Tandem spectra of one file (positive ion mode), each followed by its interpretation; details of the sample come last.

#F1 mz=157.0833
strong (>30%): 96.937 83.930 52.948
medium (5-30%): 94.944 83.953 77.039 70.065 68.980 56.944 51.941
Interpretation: Reads as inorganic or metal-containing ion.

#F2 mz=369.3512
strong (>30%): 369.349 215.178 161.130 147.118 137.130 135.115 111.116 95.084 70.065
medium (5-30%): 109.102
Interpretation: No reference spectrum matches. No confident formula. Low-mass fragments fit 111.116 C8H15+, 109.102 C8H13+, 70.065 C4H8N+. Commonly read as 70.065 (proline immonium), though other structures fit.

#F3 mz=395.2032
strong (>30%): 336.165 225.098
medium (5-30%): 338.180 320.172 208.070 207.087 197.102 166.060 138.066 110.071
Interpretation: Ion C17H27N6O5+, likely [M+H]+ of C17H26N6O5; structure open.
Fragment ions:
- 110.071 C5H8N3+
- 138.066 C6H8N3O+
- 166.060 C7H8N3O2+
- 197.102 C8H13N4O2+
- 207.087 C9H11N4O2+
- 208.070 C9H10N3O3+
- 225.098 C9H13N4O3+
- 336.165 C15H22N5O4+ (C2H5NO lost)
- 338.180 C15H24N5O4+ (C2H3NO lost)

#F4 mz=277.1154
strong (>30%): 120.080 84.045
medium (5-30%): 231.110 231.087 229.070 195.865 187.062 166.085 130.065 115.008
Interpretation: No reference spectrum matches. No confident formula. Mass differences fit CH2O2 to 231.110. Low-mass fragments fit 120.080 C8H10N+. Commonly read as 120.080 (phenylalanine immonium), though other structures fit.

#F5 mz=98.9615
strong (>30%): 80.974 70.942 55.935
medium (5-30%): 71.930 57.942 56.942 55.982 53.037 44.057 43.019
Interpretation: Reads as inorganic or metal-containing ion.

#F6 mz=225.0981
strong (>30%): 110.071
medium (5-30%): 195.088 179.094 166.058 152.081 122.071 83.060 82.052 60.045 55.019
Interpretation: Ion formula probably C9H13N4O3+. The call may need more than this one scan.
Fragment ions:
- 55.019 C3H3O+
- 60.045 C2H6NO+
- 83.060 C4H7N2+
- 110.071 C5H8N3+
- 122.071 C6H8N3+
- 152.081 C7H10N3O+ (C2H3NO2 lost)

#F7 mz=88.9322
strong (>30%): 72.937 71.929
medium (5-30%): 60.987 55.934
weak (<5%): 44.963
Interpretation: Reads as inorganic or metal-containing ion.

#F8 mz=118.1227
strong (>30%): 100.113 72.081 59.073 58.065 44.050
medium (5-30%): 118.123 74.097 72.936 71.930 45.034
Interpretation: Likely N,N-Diethylethanolamine, CCN(CC)CCO (C6H15NO, [M+H]+). Class: Organonitrogen compounds.
Fragment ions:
- 44.050 C2H6N+ (C4H10O lost)
- 45.034 C2H5O+ (C4H11N lost)
- 58.065 C3H8N+ (C3H8O lost)
- 72.081 C4H10N+ (C2H6O lost)
- 74.097 C4H12N+ (C2H4O lost)
- 100.113 C6H14N+ (H2O lost)
- 118.123 C6H16NO+ (precursor)
Ranked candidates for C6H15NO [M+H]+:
- 0.78 N,N-Diethylethanolamine, CCN(CC)CCO
- 0.22 none of these

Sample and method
Species: Homo sapiens
Mass spectrometer: 6545 Q-TOF LC/MS
Project: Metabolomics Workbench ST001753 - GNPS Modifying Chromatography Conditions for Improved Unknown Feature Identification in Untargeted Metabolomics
Tags: GNPS
